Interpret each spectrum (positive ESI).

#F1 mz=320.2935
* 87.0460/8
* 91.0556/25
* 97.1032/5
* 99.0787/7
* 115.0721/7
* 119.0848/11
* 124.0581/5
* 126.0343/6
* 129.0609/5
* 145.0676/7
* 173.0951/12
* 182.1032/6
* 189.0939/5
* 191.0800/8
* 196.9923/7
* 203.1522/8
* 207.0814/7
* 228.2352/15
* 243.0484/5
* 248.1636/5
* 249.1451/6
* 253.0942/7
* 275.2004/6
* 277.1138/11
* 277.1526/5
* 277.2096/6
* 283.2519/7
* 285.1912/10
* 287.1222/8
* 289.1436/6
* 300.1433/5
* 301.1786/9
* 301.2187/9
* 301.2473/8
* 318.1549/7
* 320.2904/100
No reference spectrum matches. No formula scored well. By mass alone: 119.0848 C9H11+. Retention 4.9 min.

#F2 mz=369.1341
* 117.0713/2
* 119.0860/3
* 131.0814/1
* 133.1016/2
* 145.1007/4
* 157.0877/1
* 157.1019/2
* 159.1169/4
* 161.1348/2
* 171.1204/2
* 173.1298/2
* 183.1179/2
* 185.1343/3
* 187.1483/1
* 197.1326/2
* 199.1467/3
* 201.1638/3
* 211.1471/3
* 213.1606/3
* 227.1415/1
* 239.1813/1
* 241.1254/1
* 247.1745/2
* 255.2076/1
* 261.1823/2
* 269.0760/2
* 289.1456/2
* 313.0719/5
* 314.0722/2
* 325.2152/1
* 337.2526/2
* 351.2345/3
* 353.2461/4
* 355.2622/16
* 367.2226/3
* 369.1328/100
Ion formula probably C16H26NaO6S+. This ion alone may not settle the call. Retention 4.8 min.

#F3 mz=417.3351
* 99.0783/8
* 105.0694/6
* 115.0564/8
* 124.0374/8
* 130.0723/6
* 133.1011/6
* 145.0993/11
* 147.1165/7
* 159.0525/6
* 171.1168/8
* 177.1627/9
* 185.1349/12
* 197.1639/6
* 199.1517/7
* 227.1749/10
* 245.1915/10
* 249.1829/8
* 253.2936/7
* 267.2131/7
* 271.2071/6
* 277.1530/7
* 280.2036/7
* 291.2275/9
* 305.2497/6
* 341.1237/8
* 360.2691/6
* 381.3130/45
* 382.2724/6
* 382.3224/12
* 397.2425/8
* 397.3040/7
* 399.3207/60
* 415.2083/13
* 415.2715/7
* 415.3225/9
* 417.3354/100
Composition C27H45O3+; not identified further. Retention 4.9 min.

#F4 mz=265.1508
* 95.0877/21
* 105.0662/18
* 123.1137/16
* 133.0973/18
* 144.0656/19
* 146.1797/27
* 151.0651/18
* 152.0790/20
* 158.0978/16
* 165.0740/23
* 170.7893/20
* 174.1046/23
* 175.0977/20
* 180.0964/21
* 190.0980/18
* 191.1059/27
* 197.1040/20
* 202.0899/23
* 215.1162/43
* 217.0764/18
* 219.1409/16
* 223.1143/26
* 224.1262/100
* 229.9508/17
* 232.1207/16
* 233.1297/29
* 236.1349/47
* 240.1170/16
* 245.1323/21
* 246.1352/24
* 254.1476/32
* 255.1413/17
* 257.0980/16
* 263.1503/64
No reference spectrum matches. No formula scored well. By mass alone: 144.0656 C6H10NO3+, 133.0973 C5H13N2O2+, 105.0662 C3H9N2O2+. Retention 4.9 min.

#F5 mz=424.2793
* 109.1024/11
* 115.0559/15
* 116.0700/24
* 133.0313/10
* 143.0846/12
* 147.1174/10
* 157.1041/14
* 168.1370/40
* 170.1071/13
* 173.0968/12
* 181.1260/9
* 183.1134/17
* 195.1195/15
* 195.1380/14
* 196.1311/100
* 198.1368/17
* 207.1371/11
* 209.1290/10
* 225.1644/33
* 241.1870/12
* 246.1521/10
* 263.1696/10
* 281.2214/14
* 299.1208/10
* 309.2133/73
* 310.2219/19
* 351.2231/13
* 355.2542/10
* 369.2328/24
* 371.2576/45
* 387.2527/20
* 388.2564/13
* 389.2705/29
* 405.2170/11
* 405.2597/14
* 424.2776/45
Ion formula probably C22H38N3O5+. Retention 4.8 min.

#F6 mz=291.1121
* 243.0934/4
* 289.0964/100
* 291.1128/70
Ion formula probably C18H15N2O2+. A better scan would help confirm this. Retention 4.6 min.

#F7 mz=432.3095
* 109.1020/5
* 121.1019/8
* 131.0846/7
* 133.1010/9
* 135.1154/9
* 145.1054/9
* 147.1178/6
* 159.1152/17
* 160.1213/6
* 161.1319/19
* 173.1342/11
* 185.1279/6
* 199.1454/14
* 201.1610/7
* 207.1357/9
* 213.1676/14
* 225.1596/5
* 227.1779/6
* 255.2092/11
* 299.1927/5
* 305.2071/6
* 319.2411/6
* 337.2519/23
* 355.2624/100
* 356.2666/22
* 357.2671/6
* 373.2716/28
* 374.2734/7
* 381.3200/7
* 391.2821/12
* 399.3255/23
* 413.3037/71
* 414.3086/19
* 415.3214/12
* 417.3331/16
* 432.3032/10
Ion formula probably C26H42NO4+. Retention 4.9 min.

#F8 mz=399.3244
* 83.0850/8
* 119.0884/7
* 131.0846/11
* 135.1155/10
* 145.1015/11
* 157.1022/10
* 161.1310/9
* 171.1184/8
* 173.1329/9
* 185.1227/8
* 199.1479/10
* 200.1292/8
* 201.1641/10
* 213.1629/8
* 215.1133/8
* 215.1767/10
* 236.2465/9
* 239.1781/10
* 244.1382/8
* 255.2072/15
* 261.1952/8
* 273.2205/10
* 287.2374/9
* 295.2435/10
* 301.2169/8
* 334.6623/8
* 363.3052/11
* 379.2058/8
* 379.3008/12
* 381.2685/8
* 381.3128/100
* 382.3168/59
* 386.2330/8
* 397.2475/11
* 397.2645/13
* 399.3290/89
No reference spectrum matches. No formula scored well. Neutral losses: 2 H2O to 363.3052. By mass alone: 173.1329 C13H17+, 145.1015 C11H13+, 83.0850 C6H11+. Retention 4.9 min.

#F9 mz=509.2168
* 86.0996/5
* 355.2622/14 C22H36NaO2+ (loss of C2H2O6S)
* 356.2734/7
* 371.2582/5
* 373.2686/17
* 374.2714/5
* 411.2506/100 C24H36NaO4+ (loss of H2O4S)
* 412.2571/13 C24H37NaO4+•
* 413.2659/32 C24H38NaO4+ (loss of O4S)
* 414.2664/9
* 429.2581/54
* 430.2663/9
* 431.2749/7
* 507.3032/5
* 509.2208/13 precursor
Likely formula C24H38O8S ([M+Na]+, ion C24H38NaO8S+). A better scan would help confirm this. Retention 4.6 min.

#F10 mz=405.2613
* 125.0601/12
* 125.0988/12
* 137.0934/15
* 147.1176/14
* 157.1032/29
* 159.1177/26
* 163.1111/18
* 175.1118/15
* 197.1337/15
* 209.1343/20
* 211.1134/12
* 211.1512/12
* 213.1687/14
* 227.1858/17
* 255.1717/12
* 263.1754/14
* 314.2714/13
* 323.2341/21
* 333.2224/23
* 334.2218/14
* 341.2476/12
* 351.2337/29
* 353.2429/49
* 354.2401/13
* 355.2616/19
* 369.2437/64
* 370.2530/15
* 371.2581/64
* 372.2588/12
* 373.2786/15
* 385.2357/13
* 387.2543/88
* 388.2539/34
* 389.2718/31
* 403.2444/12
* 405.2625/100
Composition C24H37O5+; not identified further. A better scan would help confirm this. Retention 4.9 min.

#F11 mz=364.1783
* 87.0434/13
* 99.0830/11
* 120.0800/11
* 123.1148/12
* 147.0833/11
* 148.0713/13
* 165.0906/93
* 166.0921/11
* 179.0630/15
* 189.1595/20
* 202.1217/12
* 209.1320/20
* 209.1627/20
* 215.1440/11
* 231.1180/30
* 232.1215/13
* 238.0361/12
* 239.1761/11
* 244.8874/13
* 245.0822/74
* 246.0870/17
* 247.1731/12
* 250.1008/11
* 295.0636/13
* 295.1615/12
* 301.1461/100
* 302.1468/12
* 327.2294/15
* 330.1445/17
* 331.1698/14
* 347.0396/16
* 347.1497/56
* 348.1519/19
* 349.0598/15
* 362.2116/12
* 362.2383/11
Composition C16H30NO6S+; not identified further. A better scan would help confirm this. Retention 4.9 min.

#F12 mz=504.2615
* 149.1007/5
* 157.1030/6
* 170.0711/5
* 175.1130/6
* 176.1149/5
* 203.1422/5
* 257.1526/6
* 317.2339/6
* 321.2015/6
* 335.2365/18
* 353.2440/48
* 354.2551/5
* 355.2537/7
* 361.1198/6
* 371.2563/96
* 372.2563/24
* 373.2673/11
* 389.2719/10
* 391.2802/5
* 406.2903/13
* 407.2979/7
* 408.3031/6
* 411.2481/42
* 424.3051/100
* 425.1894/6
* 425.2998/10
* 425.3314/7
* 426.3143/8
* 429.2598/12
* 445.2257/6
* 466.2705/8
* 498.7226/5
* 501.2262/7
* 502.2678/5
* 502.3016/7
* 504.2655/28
Ion formula probably C24H42NO8S+. A better scan would help confirm this. Retention 4.6 min.

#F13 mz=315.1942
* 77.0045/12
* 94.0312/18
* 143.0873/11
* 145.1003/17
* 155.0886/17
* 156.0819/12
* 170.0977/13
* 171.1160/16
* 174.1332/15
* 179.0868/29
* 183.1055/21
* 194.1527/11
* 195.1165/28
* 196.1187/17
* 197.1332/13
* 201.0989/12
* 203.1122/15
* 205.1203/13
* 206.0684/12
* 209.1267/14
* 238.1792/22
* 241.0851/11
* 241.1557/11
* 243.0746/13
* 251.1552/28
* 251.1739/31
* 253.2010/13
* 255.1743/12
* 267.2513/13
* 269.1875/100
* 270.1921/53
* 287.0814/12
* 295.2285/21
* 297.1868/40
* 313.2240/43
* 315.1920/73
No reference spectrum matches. No formula scored well. Neutral losses: C2H4O2 to 255.1743. By mass alone: 171.1160 C13H15+. Retention 4.7 min.

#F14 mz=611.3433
* 120.0810/5 C8H10N+
* 164.0691/5
* 180.0719/5
* 180.1013/100 C10H14NO2+
* 181.1051/15
* 182.0842/6
* 303.1689/41 C17H23N2O3+
* 304.1735/10
* 305.1893/13 C22H25O+
* 429.2387/7 C24H33N2O5+ (loss of C9H14N2O2)
* 484.2415/24
* 486.2588/7 C26H36N3O6+ (loss of C7H11NO)
* 563.2130/6
* 569.2444/8
* 609.2883/6
* 609.3251/14
* 611.3403/20 precursor
Likely formula C33H46N4O7 ([M+H]+, ion C33H47N4O7+). A better scan would help confirm this. Retention 4.7 min.

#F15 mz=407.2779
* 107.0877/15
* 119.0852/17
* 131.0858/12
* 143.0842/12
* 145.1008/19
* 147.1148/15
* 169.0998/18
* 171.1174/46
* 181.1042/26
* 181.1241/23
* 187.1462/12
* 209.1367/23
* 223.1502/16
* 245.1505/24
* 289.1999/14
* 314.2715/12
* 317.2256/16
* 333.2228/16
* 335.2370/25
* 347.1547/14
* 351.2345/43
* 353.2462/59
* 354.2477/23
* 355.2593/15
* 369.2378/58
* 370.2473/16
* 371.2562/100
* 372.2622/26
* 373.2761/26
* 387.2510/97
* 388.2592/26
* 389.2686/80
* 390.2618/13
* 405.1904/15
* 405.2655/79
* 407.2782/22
Composition C24H39O5+; not identified further. A better scan would help confirm this. Retention 4.8 min.

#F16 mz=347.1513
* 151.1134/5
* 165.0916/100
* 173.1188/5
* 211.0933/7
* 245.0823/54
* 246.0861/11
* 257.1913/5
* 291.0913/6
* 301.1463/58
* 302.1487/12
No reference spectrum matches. No formula scored well. Neutral losses: CH2O2 to 301.1463. By mass alone: 165.0916 C10H13O2+. Retention 4.8 min.

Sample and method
Organism or sample type: Mus musculus
Acquired on: maXis
Preparation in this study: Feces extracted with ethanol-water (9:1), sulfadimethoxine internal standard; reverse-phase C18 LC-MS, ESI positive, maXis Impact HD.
Strain: FVB
Health: NASH driven HCC, TGFbRflox/flox
Extract: ethanol-water (9:1)
Antibiotics: none
Time: 5 months
Method: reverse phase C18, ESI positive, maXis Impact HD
Treatment: high-fat diet
Material: feces
Dataset: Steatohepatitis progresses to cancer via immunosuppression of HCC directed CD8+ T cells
